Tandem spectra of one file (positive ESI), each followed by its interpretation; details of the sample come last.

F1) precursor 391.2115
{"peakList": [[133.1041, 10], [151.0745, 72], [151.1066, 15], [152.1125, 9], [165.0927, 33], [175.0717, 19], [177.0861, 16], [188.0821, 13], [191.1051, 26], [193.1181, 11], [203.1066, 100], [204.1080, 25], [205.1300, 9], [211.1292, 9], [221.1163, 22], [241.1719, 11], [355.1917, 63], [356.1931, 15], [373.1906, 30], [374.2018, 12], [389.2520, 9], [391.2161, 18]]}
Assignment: Likely formula C22H30O6 ([M+H]+, ion C22H31O6+). Estimated probability 0.85. Eluted at 4.7 min.
Ranked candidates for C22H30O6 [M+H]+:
- 38% 2,3-bis[(3,4-dimethoxyphenyl)methyl]butane-1,4-diol, COc1ccc(CC(CO)C(CO)Cc2ccc(OC)c(OC)c2)cc1OC
- 8% 1,4-bis(3,4-dimethoxyphenyl)-2,3-dimethylbutane-2,3-diol, COc1ccc(CC(C)(O)C(C)(O)Cc2ccc(OC)c(OC)c2)cc1OC
- 4% COc1ccc(CC(O)C(CCO)Cc2ccc(OC)c(OC)c2)cc1OC
- 50% something else
Peaks:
- 151.0745 C9H11O2+
- 188.0821 C12H12O2+•
- 191.1051 C12H15O2+
- 203.1066 C13H15O2+
- 221.1163 C13H17O3+
- 355.1917 C22H27O4+ loss of 2 H2O

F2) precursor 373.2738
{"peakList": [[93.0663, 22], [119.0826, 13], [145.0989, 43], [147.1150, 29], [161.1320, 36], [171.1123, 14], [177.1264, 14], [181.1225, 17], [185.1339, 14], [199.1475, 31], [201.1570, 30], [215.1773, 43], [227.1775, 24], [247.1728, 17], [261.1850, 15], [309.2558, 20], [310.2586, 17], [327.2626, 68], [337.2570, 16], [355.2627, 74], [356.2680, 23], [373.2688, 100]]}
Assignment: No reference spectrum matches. No formula scored well. Neutral losses: H2O to 355.2627, CH2O2 + H2O to 309.2558. Small ions: 161.1320 C12H17+. Eluted at 4.9 min.

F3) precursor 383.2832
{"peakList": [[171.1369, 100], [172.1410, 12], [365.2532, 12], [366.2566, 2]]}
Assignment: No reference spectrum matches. Formula candidates: C20H39N4OS+, score 0.15. Eluted at 4.9 min.

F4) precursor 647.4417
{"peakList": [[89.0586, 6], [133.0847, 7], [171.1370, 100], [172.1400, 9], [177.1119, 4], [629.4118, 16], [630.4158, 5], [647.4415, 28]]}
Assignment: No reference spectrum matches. Formula candidates: C40H59N2O5+, score 0.39. Small ions: 89.0586 C4H9O2+. Eluted at 5.0 min.

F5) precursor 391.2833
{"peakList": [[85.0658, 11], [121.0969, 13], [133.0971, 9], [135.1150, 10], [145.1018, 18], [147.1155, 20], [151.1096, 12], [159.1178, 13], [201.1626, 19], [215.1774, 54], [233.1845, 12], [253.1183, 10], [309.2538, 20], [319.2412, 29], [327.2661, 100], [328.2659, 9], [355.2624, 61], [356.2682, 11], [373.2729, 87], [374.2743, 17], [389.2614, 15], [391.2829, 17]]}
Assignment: [M+H]+ of C24H38O4; a weak lead is 12-Ketolithocholic acid, CC(CCC(=O)O)C1CCC2C3CCC4CC(O)CCC4(C)C3CC(=O)C12C or something close to it. Likely class: Steroids and steroid derivatives. Estimated probability 0.51. Eluted at 4.8 min.
Ranked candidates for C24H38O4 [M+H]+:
- 11% 12-Ketolithocholic acid, CC(CCC(=O)O)C1CCC2C3CCC4CC(O)CCC4(C)C3CC(=O)C12C
- 8% 3beta-Hydroxy-11-oxo-5beta-cholan-24-oic Acid, CC(CCC(=O)O)C1CCC2C3CCC4CC(O)CCC4(C)C3C(=O)CC12C
- 4% CC(CCC(=O)O)C1CCC2C3CCC4CCCCC4(C)C3C(=O)C(O)C12C
- 4% 3a,7k-chenodeoxy-cholic-acid, CC(CCC(=O)O)C1CCC2C3C(=O)CC4CC(O)CCC4(C)C3CCC12C
- 73% something else
Peaks:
- 145.1018 C11H13+
- 147.1155 C11H15+
- 201.1626 C15H21+
- 319.2412 C24H31+ loss of H8O4
- 327.2661 C23H35O+ loss of CH2O2 + H2O
- 355.2624 C24H35O2+ loss of 2 H2O
- 373.2729 C24H37O3+ loss of H2O
- 391.2829 C24H39O4+ (precursor)

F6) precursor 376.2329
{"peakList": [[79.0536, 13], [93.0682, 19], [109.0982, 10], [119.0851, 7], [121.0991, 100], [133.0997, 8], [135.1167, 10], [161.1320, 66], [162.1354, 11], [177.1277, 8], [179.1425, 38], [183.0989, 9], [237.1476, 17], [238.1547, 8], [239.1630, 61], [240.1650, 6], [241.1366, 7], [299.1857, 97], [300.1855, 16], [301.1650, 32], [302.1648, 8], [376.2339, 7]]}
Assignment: Likely formula C18H30O7 ([M+NH4]+, ion C18H34NO7+). Estimated probability 0.98. Eluted at 4.6 min.
Peaks:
- 79.0536 C6H7+
- 119.0851 C9H11+
- 135.1167 C10H15+
- 161.1320 C12H17+
- 177.1277 C12H17O+
- 179.1425 C12H19O+
- 239.1630 C14H23O3+
- 299.1857 C16H27O5+ loss of C2H7NO2
- 301.1650 C15H25O6+ loss of C3H9NO
- 376.2339 C18H34NO7+ (precursor)

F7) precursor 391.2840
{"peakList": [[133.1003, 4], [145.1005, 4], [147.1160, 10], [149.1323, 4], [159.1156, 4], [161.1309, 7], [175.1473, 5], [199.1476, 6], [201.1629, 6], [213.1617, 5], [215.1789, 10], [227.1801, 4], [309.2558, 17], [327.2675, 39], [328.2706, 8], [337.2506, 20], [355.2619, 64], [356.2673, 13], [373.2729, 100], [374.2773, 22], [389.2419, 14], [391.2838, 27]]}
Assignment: [M+H]+ of C24H38O4; best candidate, uncertain: 12-Ketolithocholic acid, CC(CCC(=O)O)C1CCC2C3CCC4CC(O)CCC4(C)C3CC(=O)C12C. Likely class: Steroids and steroid derivatives. Estimated probability 0.59. Eluted at 4.9 min.
Ranked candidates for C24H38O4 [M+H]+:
- 59% 12-Ketolithocholic acid, CC(CCC(=O)O)C1CCC2C3CCC4CC(O)CCC4(C)C3CC(=O)C12C
- 7% CC(CCC(=O)O)C1CCC2C3CCC4CCCCC4(C)C3C(=O)C(O)C12C
- 4% 3beta-Hydroxy-11-oxo-5beta-cholan-24-oic Acid, CC(CCC(=O)O)C1CCC2C3CCC4CC(O)CCC4(C)C3C(=O)CC12C
- 4% 3a,7k-chenodeoxy-cholic-acid, CC(CCC(=O)O)C1CCC2C3C(=O)CC4CC(O)CCC4(C)C3CCC12C
- 4% 7beta-Hydroxy-12-oxo-5beta-cholan-24-oic Acid, CC(CCC(=O)O)C1CCC2C3C(O)CC4CCCCC4(C)C3CC(=O)C12C
- 22% something else
Peaks:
- 133.1003 C10H13+
- 145.1005 C11H13+
- 147.1160 C11H15+
- 149.1323 C11H17+
- 159.1156 C12H15+
- 175.1473 C13H19+
- 199.1476 C15H19+
- 201.1629 C15H21+
- 215.1789 C16H23+
- 227.1801 C17H23+
- 309.2558 C23H33+ loss of CH6O4
- 327.2675 C23H35O+ loss of CH2O2 + H2O
- 337.2506 C24H33O+ loss of 3 H2O
- 355.2619 C24H35O2+ loss of 2 H2O
- 373.2729 C24H37O3+ loss of H2O
- 391.2838 C24H39O4+ (precursor)

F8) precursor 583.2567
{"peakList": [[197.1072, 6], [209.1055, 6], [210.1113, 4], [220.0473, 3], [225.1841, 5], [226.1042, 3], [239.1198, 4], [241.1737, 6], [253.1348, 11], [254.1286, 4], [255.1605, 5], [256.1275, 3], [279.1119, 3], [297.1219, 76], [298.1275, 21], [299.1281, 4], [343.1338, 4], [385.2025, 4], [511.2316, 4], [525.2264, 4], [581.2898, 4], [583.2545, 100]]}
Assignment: Tentative composition C33H35N4O6+. Estimated probability 0.87. Eluted at 4.7 min.
Peaks:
- 197.1072 C13H13N2+
- 210.1113 C11H16NO3+
- 225.1841 C14H25O2+
- 226.1042 C6H16N3O6+
- 254.1286 C15H16N3O+
- 255.1605 C15H19N4+
- 256.1275 C11H18N3O4+
- 279.1119 C17H15N2O2+
- 297.1219 C17H17N2O3+
- 343.1338 C23H19O3+
- 511.2316 C30H31N4O4+ loss of C3H4O2
- 583.2545 C33H35N4O6+ (precursor)

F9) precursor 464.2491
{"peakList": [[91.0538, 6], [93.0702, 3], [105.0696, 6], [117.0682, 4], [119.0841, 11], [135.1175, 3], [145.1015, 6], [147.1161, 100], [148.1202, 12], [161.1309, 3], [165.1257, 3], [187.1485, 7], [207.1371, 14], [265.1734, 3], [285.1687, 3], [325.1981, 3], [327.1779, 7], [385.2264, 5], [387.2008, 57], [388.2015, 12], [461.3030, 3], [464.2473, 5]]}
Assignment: Tentative composition C21H38NO10+. Estimated probability 0.66. Eluted at 4.9 min.
Peaks:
- 91.0538 C7H7+
- 105.0696 C8H9+
- 145.1015 C11H13+
- 147.1161 C11H15+
- 187.1485 C14H19+
- 207.1371 C13H19O2+
- 327.1779 C17H27O6+
- 387.2008 C19H31O8+ loss of C2H7NO2
- 464.2473 C21H38NO10+ (precursor)

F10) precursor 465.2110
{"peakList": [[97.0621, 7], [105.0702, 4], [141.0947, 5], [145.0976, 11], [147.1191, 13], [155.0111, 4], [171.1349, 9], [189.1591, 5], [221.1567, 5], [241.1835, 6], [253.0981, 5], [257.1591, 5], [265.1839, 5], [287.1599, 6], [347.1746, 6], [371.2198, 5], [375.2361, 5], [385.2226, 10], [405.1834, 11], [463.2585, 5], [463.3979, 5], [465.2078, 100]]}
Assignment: Tentative composition C22H34NaO9+. This scan alone may not settle the call. Eluted at 4.8 min.

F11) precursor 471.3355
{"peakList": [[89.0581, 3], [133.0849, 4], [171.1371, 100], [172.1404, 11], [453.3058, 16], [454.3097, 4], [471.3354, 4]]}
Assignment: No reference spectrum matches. Formula candidates: C24H47N4O3S+, score 0.13. Eluted at 4.9 min.

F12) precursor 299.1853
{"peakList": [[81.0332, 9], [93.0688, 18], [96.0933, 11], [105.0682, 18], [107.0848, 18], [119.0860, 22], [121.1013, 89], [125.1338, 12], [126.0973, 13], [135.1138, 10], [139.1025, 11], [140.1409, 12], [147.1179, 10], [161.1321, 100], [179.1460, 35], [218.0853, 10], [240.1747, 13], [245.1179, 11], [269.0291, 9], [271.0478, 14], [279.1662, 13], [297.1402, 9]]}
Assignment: Likely formula C16H26O5 ([M+H]+, ion C16H27O5+). Estimated probability 0.84. Eluted at 4.7 min.
Ranked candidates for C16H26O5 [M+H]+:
- 20% CC(=O)OCCCC(=O)C1(C)CC(OC(C)=O)CC1(C)C
- 4% CC1(C)C2CC(C=O)C(CCOCCOCC(=O)O)C1C2
- 4% CC(=O)OCCCC12OC1(C)CC(OC(C)=O)CC2(C)C
- 72% something else
Peaks:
- 81.0332 C5H5O+
- 93.0688 C7H9+
- 107.0848 C8H11+
- 119.0860 C9H11+
- 121.1013 C9H13+
- 161.1321 C12H17+

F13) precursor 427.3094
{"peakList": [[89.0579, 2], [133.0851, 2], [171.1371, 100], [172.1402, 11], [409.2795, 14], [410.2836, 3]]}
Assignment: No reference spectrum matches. Formula candidates: C22H43N4O2S+, score 0.25. Eluted at 4.9 min.

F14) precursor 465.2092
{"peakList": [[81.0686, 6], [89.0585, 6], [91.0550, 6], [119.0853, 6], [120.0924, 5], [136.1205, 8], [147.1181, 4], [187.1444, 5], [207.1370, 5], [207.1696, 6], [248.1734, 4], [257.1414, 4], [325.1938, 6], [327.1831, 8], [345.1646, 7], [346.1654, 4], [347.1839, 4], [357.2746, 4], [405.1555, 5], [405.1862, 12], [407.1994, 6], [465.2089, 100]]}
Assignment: Tentative composition C22H34NaO9+. Eluted at 4.8 min.

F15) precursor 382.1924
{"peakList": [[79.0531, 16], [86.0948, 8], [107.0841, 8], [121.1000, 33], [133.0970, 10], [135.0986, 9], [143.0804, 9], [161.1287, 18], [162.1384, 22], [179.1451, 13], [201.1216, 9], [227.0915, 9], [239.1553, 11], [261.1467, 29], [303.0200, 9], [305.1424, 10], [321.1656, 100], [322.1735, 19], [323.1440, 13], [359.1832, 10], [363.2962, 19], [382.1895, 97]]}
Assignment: Tentative composition C18H30NaO7+. What was isolated is the M+1 isotope of that ion. Estimated probability 0.52. Eluted at 4.7 min.

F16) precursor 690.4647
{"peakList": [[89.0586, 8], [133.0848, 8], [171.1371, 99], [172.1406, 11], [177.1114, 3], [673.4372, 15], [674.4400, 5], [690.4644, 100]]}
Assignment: [M+NH4]+ of C32H64O14, probably CCCCCCCC(=O)OCCOCCOCCOCCOCCOCCOCCOCCOCCOCCOCCOCCO. Likely class: Fatty Acyls. Estimated probability 0.78. Eluted at 5.0 min.
Ranked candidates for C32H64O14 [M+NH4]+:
- 78% CCCCCCCC(=O)OCCOCCOCCOCCOCCOCCOCCOCCOCCOCCOCCOCCO
- 22% something else
Peaks:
- 89.0586 C4H9O2+
- 171.1371 C10H19O2+
- 673.4372 C32H65O14+ loss of NH3
- 690.4644 C32H68NO14+ (precursor)

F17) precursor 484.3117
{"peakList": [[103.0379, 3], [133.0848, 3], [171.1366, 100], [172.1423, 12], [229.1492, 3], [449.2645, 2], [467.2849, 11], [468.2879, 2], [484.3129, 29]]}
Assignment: [M+NH4]+ of C22H42O10, probably CCCCCCCC(=O)OCCOCCOCCOCCOCCOCCOCC(=O)O. Likely class: Carboxylic acids and derivatives. Estimated probability 0.76. Eluted at 5.0 min.
Ranked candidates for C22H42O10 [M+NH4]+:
- 76% CCCCCCCC(=O)OCCOCCOCCOCCOCCOCCOCC(=O)O
- 24% something else
Peaks:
- 171.1366 C10H19O2+
- 467.2849 C22H43O10+ loss of NH3
- 484.3129 C22H46NO10+ (precursor)

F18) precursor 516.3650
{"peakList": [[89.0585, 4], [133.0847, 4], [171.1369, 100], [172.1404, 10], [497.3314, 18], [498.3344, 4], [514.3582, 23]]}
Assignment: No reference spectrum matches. Formula candidates: C31H50NO5+, score 0.16; C26H50N3O7+, score 0.13. Eluted at 5.0 min.

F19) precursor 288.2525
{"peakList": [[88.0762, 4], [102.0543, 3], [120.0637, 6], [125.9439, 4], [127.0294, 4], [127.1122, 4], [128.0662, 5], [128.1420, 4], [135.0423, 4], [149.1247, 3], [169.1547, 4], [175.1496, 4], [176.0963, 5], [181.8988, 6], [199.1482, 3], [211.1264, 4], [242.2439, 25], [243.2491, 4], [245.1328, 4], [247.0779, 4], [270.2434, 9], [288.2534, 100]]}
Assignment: Composition C16H34NO3+; not identified further. Eluted at 4.7 min.

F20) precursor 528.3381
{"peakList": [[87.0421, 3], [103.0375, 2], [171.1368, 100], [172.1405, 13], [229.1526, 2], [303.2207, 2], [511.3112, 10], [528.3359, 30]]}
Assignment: Tentative composition C24H50NO11+. This scan alone may not settle the call. Estimated probability 0.81. Eluted at 5.0 min.
Peaks:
- 171.1368 C10H19O2+
- 511.3112 C24H47O11+ loss of NH3
- 528.3359 C24H50NO11+ (precursor)

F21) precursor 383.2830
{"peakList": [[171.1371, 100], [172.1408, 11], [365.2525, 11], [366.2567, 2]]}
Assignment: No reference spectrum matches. Formula candidates: C20H39N4OS+, score 0.19. Eluted at 4.8 min.

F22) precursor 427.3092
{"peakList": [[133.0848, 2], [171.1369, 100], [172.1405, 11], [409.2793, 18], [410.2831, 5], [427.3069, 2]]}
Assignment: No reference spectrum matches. Formula candidates: C22H43N4O2S+, score 0.17. Eluted at 4.9 min.

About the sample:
Source: Homo sapiens
Acquired on: maXis
Study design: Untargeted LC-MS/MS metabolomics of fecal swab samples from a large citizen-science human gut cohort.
Material: feces
Extract: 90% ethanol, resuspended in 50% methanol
Clinical group: healthy
Dataset: AmericanGut3K dataset
